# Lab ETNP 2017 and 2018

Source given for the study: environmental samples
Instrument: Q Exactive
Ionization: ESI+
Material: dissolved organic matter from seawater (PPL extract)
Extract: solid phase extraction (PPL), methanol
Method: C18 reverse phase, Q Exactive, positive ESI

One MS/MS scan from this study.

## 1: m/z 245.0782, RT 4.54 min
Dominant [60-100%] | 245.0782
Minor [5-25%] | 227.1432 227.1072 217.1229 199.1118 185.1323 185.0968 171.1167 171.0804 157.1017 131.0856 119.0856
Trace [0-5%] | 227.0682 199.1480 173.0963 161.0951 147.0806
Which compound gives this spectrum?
Ion formula C12H14NaO4+; adduct and structure open. This ion alone may not settle the call.
